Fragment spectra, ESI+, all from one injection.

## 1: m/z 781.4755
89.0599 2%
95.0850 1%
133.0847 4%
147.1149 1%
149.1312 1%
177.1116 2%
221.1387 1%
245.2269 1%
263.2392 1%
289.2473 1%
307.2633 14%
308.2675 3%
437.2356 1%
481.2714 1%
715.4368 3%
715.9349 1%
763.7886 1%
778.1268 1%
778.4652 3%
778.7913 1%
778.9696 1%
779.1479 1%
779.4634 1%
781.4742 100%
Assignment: Tentative composition C42H69O13+. This scan alone may not settle the call. RT = 6.6 min

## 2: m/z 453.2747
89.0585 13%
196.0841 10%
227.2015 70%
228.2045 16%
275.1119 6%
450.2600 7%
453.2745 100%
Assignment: Tentative composition C27H37N2O4+. This scan alone may not settle the call. RT = 6.9 min

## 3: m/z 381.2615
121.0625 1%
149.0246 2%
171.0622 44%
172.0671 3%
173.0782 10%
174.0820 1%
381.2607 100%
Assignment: Tentative composition C20H38NaO5+. (p = 0.67). RT = 5.8 min.
Assigned peaks: 171.0622 C6H12NaO4+; 173.0782 C6H14NaO4+; 381.2607 precursor

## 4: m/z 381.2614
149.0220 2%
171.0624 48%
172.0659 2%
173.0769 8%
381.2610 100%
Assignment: Tentative composition C20H38NaO5+. (p = 0.67). RT = 5.9 min.
Assigned peaks: 171.0624 C6H12NaO4+; 173.0769 C6H14NaO4+; 381.2610 precursor

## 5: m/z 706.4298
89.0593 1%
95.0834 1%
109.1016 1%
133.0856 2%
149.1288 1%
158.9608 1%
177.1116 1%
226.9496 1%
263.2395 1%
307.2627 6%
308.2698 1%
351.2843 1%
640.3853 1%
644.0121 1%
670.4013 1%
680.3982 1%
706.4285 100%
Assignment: Low-mass fragments fit 133.0856 C6H13O3+, 89.0593 C4H9O2+. Possible markers: 133.0856 (polyethylene glycol unit), 89.0593 (polyethylene glycol unit). RT = 7.6 min

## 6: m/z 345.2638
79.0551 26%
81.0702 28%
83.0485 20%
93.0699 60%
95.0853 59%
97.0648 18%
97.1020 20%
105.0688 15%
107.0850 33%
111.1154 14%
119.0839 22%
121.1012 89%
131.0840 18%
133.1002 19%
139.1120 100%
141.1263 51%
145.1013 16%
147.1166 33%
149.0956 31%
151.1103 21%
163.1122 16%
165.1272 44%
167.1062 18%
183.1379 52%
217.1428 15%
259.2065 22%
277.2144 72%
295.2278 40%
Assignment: Tentatively the lipid FA 18:1;O3 methyl ester (C19H36O5, [M+H]+). (p = 0.52). RT = 5.8 min.
Assigned peaks: 81.0702 C6H9+; 83.0485 C5H7O+; 93.0699 C7H9+; 95.0853 C7H11+; 97.0648 C6H9O+; 105.0688 C8H9+; 107.0850 C8H11+; 121.1012 C9H13+; 133.1002 C10H13+; 139.1120 C9H15O+; 141.1263 C9H17O+; 145.1013 C11H13+; 147.1166 C11H15+; 149.0956 C10H13O+; 151.1103 C10H15O+; 165.1272 C11H17O+; 167.1062 C10H15O2+; 183.1379 C11H19O2+; 217.1428 C11H21O4+; 277.2144 C18H29O2+ (loss of CH8O3)

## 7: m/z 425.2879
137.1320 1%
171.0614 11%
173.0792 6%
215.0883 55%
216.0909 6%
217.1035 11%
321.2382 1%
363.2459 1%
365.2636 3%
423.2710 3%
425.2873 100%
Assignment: Likely formula C22H42O6 ([M+Na]+, ion C22H42NaO6+). (p = 0.76). RT = 5.9 min.
Assigned peaks: 171.0614 C6H12NaO4+; 215.0883 C8H16NaO5+; 217.1035 C8H18NaO5+; 365.2636 C20H38NaO4+ (loss of C2H4O2); 425.2873 precursor

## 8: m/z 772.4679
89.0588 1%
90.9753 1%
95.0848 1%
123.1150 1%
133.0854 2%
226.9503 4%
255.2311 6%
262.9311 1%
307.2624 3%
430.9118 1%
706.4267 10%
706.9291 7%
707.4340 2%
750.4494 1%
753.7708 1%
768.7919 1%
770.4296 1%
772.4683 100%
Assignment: Low-mass fragments fit 133.0854 C6H13O3+, 95.0848 C7H11+, 89.0588 C4H9O2+. Possible markers: 133.0854 (polyethylene glycol unit). RT = 7.6 min

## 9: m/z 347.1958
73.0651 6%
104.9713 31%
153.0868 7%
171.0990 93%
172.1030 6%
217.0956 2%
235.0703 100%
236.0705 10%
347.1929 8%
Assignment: Tentative composition C15H33NaO5P+. (p = 0.82). RT = 6.3 min.
Assigned peaks: 73.0651 C4H9O+; 104.9713 H3NaO3P+; 235.0703 C7H17NaO5P+; 347.1929 precursor

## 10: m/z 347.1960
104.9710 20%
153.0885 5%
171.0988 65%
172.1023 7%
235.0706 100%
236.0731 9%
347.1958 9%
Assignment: Tentative composition C15H33NaO5P+. (p = 0.82). RT = 6.3 min.
Assigned peaks: 104.9710 H3NaO3P+; 153.0885 C7H14NaO2+; 235.0706 C7H17NaO5P+; 347.1958 precursor

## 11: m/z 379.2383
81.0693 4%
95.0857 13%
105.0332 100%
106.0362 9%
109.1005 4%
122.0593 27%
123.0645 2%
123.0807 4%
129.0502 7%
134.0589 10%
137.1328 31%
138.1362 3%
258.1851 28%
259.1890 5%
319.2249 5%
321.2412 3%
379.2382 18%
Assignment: Tentatively N-[(5-benzamido-1,3,3-trimethylcyclohexyl)methyl]benzamide, CC1(C)CC(NC(=O)c2ccccc2)CC(C)(CNC(=O)c2ccccc2)C1 (C24H30N2O2, [M+H]+). Likely class: Benzene and substituted derivatives. (p = 0.64). RT = 5.9 min.
Assigned peaks: 81.0693 C6H9+; 95.0857 C7H11+; 105.0332 C7H5O+; 109.1005 C8H13+; 122.0593 C7H8NO+; 134.0589 C8H8NO+; 137.1328 C10H17+; 258.1851 C17H24NO+; 379.2382 precursor
Chance of each structure for C24H30N2O2 [M+H]+: N-[(5-benzamido-1,3,3-trimethylcyclohexyl)methyl]benzamide, CC1(C)CC(NC(=O)c2ccccc2)CC(C)(CNC(=O)c2ccccc2)C1, p=0.64; N-[4-(2-benzamidopropan-2-yl)-1-methylcyclohexyl]benzamide, CC1(NC(=O)c2ccccc2)CCC(C(C)(C)NC(=O)c2ccccc2)CC1, p=0.04; other, p=0.32

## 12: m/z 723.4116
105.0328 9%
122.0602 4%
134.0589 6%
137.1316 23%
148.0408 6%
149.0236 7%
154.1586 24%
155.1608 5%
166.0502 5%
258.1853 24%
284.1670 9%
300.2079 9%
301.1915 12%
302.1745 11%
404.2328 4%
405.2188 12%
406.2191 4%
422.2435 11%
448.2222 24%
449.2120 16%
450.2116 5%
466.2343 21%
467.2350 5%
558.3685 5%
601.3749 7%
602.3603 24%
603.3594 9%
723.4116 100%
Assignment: Likely formula C43H54N4O6 ([M+H]+, ion C43H55N4O6+). (p = 0.80). RT = 6.0 min.
Assigned peaks: 105.0328 C7H5O+; 122.0602 C7H8NO+; 134.0589 C8H8NO+; 137.1316 C10H17+; 149.0236 C8H5O3+; 154.1586 C10H20N+; 166.0502 C8H8NO3+; 258.1853 C17H24NO+; 300.2079 C20H28O2+•; 302.1745 C18H24NO3+; 404.2328 C25H30N3O2+; 406.2191 C20H30N4O5+•; 448.2222 C26H30N3O4+; 602.3603 C41H48NO3+; 723.4116 precursor

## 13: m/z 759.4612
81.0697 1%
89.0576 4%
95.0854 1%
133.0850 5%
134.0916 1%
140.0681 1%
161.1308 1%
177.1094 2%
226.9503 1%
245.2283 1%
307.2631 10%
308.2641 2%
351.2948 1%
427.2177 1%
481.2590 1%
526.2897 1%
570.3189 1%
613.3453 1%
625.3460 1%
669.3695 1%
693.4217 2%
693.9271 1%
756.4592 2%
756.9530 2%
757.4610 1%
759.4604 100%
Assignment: Low-mass fragments fit 95.0854 C7H11+, 81.0697 C6H9+. RT = 6.5 min

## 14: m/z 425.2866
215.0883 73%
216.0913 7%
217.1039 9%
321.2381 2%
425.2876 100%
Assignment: Likely formula C22H42O6 ([M+Na]+, ion C22H42NaO6+). (p = 0.75). RT = 5.9 min.
Assigned peaks: 215.0883 C8H16NaO5+; 217.1039 C8H18NaO5+; 425.2876 precursor

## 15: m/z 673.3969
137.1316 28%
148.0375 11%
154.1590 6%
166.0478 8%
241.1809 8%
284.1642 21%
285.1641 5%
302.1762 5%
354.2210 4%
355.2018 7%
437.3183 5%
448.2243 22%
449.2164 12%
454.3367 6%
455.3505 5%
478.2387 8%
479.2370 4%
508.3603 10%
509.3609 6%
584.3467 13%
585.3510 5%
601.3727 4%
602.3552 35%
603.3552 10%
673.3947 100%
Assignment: Tentative composition C39H53N4O6+. (p = 0.64). RT = 5.5 min.
Assigned peaks: 137.1316 C10H17+; 148.0375 C6H4N4O+•; 154.1590 C10H20N+; 166.0478 C6H6N4O2+•; 241.1809 C17H23N+•; 284.1642 C18H22NO2+; 302.1762 C21H22N2+•; 354.2210 C26H28N+; 355.2018 C21H27N2O3+; 437.3183 C33H41+; 448.2243 C28H32O5+•; 449.2164 C25H29N4O4+; 455.3505 C30H47O3+; 584.3467 C36H46N3O4+ (loss of C3H7NO2); 601.3727 C36H49N4O4+ (loss of C3H4O2); 602.3552 C36H48N3O5+ (loss of C3H5NO); 603.3552 C37H49NO6+•; 673.3947 precursor

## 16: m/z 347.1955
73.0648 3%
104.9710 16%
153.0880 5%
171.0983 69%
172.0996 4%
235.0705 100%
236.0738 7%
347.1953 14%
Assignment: Tentative composition C15H33NaO5P+. (p = 0.82). RT = 6.2 min.
Assigned peaks: 104.9710 H3NaO3P+; 153.0880 C7H14NaO2+; 235.0705 C7H17NaO5P+; 347.1953 precursor

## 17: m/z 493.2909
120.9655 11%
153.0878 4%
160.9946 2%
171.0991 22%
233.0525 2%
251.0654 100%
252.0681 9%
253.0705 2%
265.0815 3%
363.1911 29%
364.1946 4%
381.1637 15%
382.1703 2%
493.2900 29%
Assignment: Likely formula C22H47O8P ([M+Na]+, ion C22H47NaO8P+). (p = 0.82). RT = 7.1 min.
Assigned peaks: 171.0991 C7H16NaO3+; 251.0654 C7H17NaO6P+; 381.1637 C14H31NaO8P+; 493.2900 precursor

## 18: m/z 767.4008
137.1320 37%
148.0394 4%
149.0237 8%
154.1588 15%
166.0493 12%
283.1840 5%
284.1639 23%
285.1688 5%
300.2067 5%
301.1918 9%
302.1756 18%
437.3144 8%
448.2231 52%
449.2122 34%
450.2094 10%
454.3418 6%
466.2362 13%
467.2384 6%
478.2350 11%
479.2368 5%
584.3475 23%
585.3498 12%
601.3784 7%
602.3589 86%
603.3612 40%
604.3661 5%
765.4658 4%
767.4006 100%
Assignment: Likely formula C44H54N4O8 ([M+H]+, ion C44H55N4O8+). (p = 0.80). RT = 5.7 min.
Assigned peaks: 137.1320 C10H17+; 148.0394 C8H6NO2+; 149.0237 C8H5O3+; 154.1588 C10H20N+; 166.0493 C8H8NO3+; 284.1639 C18H22NO2+; 300.2067 C18H26N3O+; 302.1756 C21H22N2+•; 437.3144 C28H41N2O2+; 454.3418 C28H44N3O2+; 466.2362 C31H32NO3+; 478.2350 C32H32NO3+; 584.3475 C36H46N3O4+; 585.3498 C33H49N2O7+; 601.3784 C41H49N2O2+; 767.4006 precursor

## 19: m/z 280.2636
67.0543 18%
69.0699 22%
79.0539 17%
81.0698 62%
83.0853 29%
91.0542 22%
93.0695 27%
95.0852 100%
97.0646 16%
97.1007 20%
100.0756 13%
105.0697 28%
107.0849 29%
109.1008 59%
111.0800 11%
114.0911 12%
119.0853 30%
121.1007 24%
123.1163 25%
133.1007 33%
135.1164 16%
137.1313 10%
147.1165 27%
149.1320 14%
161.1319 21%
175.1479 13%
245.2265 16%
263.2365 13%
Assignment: Tentatively the lipid FA 18:2 amide (C18H33NO, [M+H]+). (p = 0.56). RT = 7.5 min.
Assigned peaks: 67.0543 C5H7+; 69.0699 C5H9+; 79.0539 C6H7+; 81.0698 C6H9+; 83.0853 C6H11+; 91.0542 C7H7+; 93.0695 C7H9+; 95.0852 C7H11+; 97.0646 C6H9O+; 97.1007 C7H13+; 100.0756 C5H10NO+; 105.0697 C8H9+; 107.0849 C8H11+; 109.1008 C8H13+; 111.0800 C7H11O+; 114.0911 C6H12NO+; 119.0853 C9H11+; 121.1007 C9H13+; 123.1163 C9H15+; 133.1007 C10H13+; 135.1164 C10H15+; 137.1313 C10H17+; 147.1165 C11H15+; 149.1320 C11H17+; 245.2265 C18H29+ (loss of H2O + NH3); 263.2365 C18H31O+ (loss of NH3)

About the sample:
Source given for the study: Marine Sediment
Instrument: impact
Study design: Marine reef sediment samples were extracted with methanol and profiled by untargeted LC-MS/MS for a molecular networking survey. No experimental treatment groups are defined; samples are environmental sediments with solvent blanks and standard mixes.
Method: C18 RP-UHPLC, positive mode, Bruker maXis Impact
Material: marine reef sediment
Extract: 50% methanol
Project: SEED Sediment Samples Dec 2018
Tags: Marine Sediment, Reef, Soil
Accession: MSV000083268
